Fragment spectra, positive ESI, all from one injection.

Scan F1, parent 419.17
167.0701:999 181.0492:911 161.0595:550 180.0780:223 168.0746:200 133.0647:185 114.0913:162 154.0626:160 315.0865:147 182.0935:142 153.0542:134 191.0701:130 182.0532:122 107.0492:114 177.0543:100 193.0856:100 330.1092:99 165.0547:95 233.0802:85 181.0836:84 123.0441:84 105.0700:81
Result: Low-mass fragments fit 123.0441 C7H7O2+, 114.0913 C6H12NO+, 107.0492 C7H7O+, 105.0700 C8H9+. Elutes at 2.9 min.

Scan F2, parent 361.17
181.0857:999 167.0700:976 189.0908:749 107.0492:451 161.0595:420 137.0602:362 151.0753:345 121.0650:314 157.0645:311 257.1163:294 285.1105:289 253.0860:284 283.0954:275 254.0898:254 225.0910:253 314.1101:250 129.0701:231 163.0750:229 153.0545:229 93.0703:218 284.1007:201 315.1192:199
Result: Likely calcium adduct ion: CaC14H31N3O3S+. Estimated probability 0.51. Elutes at 2.9 min.

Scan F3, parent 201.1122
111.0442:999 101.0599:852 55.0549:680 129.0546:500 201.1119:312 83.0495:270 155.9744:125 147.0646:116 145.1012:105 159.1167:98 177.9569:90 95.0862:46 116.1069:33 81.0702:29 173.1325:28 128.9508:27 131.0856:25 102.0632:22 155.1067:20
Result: The ion at 101.0599 would be the monomer if this is a proton-bound dimer. Low-mass fragments fit 129.0546 C6H9O3+, 111.0442 C6H7O2+, 101.0599 C5H9O2+, 83.0495 C5H7O+. Elutes at 3.0 min.

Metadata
Source: Euphorbiaceae
Acquired on: Q-Exactive Plus
Preparation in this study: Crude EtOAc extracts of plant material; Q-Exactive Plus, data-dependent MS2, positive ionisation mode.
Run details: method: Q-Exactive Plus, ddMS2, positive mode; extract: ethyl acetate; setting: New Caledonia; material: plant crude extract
Project: New Caledonian Euphorbiaceae part1
Keywords: euphorbiaceae, new-caledonia
